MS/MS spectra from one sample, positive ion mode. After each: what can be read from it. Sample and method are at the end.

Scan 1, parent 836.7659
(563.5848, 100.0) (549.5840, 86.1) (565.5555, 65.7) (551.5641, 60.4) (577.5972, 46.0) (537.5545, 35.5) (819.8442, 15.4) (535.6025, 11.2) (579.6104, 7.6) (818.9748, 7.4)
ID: Ion formula probably C52H102NO6+. (p = 0.62). Observed at 28.0 min.
Peak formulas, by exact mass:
  565.5555 = C37H73O3+

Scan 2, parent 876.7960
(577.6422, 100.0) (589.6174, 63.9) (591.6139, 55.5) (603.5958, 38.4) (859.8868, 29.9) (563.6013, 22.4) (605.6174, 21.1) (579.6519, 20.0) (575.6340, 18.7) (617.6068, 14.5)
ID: Ion formula C55H106NO6+; adduct and structure open. A better scan would help confirm this. Observed at 28.3 min.

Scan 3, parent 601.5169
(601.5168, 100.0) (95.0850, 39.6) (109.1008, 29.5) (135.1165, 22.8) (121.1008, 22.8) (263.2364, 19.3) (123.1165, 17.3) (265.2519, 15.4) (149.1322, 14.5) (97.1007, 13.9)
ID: Ion formula probably C39H69O4+. (p = 0.85). Observed at 28.1 min.
Peak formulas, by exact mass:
  95.0850 = C7H11+
  97.1007 = C7H13+
  109.1008 = C8H13+
  121.1008 = C9H13+
  123.1165 = C9H15+
  135.1165 = C10H15+
  149.1322 = C11H17+
  263.2364 = C18H31O+
  265.2519 = C18H33O+
  601.5168 = C39H69O4+ (precursor)

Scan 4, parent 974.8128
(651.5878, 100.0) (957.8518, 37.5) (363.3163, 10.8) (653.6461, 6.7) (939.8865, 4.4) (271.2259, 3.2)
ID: Likely formula C63H104O6 ([M+NH4]+, ion C63H108NO6+). (p = 0.75). Observed at 27.9 min.
Peak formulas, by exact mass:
  651.5878 = C41H79O5+

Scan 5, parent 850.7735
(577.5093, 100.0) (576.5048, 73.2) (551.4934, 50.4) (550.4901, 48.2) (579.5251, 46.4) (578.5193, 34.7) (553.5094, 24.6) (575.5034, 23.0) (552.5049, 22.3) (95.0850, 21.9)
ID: Ion formula C53H102NO6+; adduct and structure open. What was isolated is the M+2 isotope of that ion. Observed at 28.0 min.

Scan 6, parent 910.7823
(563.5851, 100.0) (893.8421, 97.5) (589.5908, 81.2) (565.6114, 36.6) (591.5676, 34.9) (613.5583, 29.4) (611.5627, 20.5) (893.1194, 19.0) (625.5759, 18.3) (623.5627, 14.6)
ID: Ion formula probably C58H104NO6+. Observed at 27.7 min.

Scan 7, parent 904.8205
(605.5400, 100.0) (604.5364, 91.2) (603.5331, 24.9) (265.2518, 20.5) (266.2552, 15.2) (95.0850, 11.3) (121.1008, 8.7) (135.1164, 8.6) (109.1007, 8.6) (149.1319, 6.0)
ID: Ion formula C57H108NO6+; adduct and structure open. What was isolated is the M+2 isotope of that ion. Observed at 28.4 min.

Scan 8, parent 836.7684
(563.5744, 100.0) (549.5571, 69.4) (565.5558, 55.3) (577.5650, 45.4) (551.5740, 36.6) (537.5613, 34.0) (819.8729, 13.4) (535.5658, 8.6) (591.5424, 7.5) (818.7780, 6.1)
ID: Ion formula probably C52H102NO6+. Observed at 28.2 min.
Peak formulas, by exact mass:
  537.5613 = C36H73O2+
  549.5571 = C37H73O2+
  551.5740 = C37H75O2+
  563.5744 = C38H75O2+
  565.5558 = C37H73O3+

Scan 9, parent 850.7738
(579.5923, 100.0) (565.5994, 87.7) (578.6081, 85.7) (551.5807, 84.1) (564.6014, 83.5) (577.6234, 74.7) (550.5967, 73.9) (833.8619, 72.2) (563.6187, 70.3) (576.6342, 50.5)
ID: Ion formula probably C53H102NO6+. What was isolated is the M+2 isotope of that ion. Observed at 27.8 min.

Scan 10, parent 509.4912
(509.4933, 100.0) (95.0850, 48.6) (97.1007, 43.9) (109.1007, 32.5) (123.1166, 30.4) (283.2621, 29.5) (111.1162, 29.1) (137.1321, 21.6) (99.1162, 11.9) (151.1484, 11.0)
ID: Ion formula probably C33H65O3+. (p = 0.66). Observed at 28.2 min.
Peak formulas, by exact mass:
  95.0850 = C7H11+
  97.1007 = C7H13+
  99.1162 = C7H15+
  109.1007 = C8H13+
  111.1162 = C8H15+
  123.1166 = C9H15+
  137.1321 = C10H17+
  151.1484 = C11H19+
  283.2621 = C18H35O2+
  509.4933 = C33H65O3+ (precursor)

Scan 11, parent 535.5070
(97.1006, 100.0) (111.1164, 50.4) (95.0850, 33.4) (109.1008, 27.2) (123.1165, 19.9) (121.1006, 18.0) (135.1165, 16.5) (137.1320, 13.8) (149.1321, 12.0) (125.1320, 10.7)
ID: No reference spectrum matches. Candidate ion formulas, none certain: C35H67O3+ (score 0.88, explains 96%). If C35H67O3+: peaks explained: 149.1321 C11H17+, 137.1320 C10H17+, 135.1165 C10H15+, 125.1320 C9H17+, 123.1165 C9H15+, 121.1006 C9H13+, 111.1164 C8H15+, 109.1008 C8H13+, 97.1006 C7H13+, 95.0850 C7H11+. Observed at 28.2 min.

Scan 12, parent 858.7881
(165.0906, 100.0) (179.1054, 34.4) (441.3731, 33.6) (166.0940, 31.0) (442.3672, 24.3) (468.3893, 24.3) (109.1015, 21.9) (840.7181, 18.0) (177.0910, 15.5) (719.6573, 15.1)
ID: Ion formula probably C55H104NO5+. Observed at 28.3 min.

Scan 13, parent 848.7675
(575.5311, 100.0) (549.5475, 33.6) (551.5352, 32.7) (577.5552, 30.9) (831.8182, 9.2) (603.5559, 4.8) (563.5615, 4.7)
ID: Ion formula probably C53H102NO6+. Observed at 28.1 min.

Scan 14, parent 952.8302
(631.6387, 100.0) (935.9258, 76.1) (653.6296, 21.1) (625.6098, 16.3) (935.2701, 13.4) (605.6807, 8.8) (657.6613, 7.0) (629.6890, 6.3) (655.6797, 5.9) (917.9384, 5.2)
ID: Ion formula probably C61H110NO6+. (p = 0.79). Observed at 28.3 min.
Peak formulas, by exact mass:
  625.6098 = C40H81O4+
  631.6387 = C43H83O2+

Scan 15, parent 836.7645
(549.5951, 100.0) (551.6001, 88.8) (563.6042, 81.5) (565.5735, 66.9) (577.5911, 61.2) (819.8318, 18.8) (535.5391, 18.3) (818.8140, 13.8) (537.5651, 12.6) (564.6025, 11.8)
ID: Ion formula C52H102NO6+; adduct and structure open. Likely class: Glycerolipids. A better scan would help confirm this. (p = 0.97). Observed at 27.8 min.
Peak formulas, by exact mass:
  549.5951 = C38H77O+
  577.5911 = C39H77O2+

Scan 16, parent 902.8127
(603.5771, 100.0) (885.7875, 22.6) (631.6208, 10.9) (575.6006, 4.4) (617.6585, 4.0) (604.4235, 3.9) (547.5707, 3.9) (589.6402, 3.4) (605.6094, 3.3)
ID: Ion formula C57H108NO6+; adduct and structure open. Observed at 28.3 min.

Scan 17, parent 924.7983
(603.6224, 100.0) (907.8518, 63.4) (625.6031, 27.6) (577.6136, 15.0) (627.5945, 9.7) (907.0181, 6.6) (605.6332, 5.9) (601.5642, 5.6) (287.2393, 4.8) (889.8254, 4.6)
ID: Ion formula probably C59H106NO6+. Some main peaks are unassigned, so the spectrum may be mixed. Observed at 27.9 min.

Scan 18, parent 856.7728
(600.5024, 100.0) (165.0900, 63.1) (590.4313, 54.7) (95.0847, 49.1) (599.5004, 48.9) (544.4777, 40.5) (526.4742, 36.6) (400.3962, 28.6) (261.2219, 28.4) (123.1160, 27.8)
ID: Ion formula probably C55H102NO5+. A better scan would help confirm this. Observed at 27.8 min.

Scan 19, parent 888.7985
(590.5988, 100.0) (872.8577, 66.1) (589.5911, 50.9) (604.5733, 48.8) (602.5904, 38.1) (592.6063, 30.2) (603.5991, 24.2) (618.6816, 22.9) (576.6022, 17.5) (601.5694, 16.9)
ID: Ion formula probably C56H106NO6+. Observed at 28.1 min.

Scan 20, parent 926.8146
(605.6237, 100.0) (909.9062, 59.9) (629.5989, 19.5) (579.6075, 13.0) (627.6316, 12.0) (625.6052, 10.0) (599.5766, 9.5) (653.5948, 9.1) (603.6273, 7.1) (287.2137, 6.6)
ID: Ion formula probably C59H108NO6+. Observed at 28.4 min.
Peak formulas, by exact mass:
  579.6075 = C39H79O2+
  599.5766 = C41H75O2+
  605.6237 = C41H81O2+
  627.6316 = C43H81NO+•

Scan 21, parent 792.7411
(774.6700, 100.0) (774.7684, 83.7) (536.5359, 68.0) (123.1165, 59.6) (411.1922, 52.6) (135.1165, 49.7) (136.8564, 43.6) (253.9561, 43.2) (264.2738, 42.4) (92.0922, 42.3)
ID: Ion formula probably C50H98NO5+. Observed at 27.8 min.

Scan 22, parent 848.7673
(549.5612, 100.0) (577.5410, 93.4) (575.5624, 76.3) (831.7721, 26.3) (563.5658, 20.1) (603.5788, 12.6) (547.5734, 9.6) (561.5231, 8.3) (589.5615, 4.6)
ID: Ion formula probably C53H102NO6+. (p = 0.79). Observed at 27.9 min.
Peak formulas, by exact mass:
  549.5612 = C37H73O2+
  561.5231 = C37H69O3+

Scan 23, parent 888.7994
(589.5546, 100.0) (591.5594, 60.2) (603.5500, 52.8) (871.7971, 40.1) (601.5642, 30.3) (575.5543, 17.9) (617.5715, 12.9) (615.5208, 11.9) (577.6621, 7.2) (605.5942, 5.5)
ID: Ion formula C56H106NO6+; adduct and structure open. Likely class: Glycerolipids. A better scan would help confirm this. (p = 0.95). Observed at 28.3 min.
Peak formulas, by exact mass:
  577.6621 = C41H85+
  589.5546 = C39H73O3+
  615.5208 = C39H69NO4+•
  617.5715 = C37H77O6+
  871.7971 = C56H105NO5+•

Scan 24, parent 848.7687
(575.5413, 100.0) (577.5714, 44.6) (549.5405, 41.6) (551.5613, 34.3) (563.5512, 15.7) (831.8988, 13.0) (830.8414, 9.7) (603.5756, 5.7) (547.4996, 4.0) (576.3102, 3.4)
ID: Ion formula probably C53H102NO6+. Observed at 28.2 min.

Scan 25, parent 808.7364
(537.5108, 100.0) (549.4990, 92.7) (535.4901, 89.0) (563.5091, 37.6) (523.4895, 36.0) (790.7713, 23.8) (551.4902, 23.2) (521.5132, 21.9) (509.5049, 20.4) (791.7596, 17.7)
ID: Ion formula probably C50H98NO6+. Observed at 27.8 min.

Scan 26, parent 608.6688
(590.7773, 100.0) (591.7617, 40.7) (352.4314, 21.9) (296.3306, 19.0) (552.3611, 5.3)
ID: Reads as inorganic or metal-containing ion. (p = 0.80). Observed at 28.1 min.

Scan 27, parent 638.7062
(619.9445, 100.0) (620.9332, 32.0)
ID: Reads as inorganic or metal-containing ion. A better scan would help confirm this. (p = 0.78). Observed at 28.1 min.

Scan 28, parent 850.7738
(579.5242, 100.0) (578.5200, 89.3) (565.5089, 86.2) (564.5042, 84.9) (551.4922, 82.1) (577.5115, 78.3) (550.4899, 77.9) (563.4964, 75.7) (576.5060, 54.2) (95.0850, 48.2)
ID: Ion formula C53H102NO6+; adduct and structure open. What was isolated is the M+2 isotope of that ion. Observed at 27.8 min.

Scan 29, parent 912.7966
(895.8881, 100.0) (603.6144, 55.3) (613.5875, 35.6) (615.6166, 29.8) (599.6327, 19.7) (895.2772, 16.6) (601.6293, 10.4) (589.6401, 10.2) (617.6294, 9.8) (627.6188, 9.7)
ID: Ion formula probably C58H106NO6+. Observed at 27.8 min.

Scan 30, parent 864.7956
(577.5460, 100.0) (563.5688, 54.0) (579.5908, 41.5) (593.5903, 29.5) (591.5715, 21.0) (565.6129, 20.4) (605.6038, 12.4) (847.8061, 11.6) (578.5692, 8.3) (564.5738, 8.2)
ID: Ion formula C54H106NO6+; adduct and structure open. A better scan would help confirm this. Observed at 28.3 min.

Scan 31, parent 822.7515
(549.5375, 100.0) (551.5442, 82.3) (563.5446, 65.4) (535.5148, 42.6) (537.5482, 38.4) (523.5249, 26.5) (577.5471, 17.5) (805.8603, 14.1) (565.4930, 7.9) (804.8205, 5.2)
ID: Ion formula probably C51H100NO6+. Observed at 27.9 min.

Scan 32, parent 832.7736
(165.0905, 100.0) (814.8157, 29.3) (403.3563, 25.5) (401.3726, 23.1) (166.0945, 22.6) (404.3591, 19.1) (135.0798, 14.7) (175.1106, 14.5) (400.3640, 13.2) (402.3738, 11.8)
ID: Ion formula probably C53H102NO5+. Observed at 28.3 min.
Peak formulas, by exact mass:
  135.0798 = C9H11O+
  165.0905 = C10H13O2+
  175.1106 = C12H15O+
  402.3738 = C27H48NO+
  403.3563 = C27H47O2+

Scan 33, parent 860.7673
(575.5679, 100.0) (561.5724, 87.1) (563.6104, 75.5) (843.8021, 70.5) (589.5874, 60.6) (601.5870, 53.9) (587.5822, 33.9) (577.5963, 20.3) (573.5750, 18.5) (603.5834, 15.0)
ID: Ion formula probably C54H102NO6+. Observed at 27.8 min.

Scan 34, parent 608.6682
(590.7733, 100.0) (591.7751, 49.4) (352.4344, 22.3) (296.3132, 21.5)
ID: Ion formula probably C41H86NO+. A better scan would help confirm this. Observed at 28.0 min.

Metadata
Source given for the study: soil microbial community
Instrument: LTQ Orbitrap Velos Pro
Preparation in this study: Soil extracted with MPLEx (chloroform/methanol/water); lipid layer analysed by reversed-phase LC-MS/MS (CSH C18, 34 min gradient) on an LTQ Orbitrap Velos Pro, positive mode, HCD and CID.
Run details: treatment: rewetting with water to 19% gravimetric water; time: 30 min after wet-up; material: arid grassland soil; method: LC-MS/MS positive mode, reversed-phase lipidomics
Data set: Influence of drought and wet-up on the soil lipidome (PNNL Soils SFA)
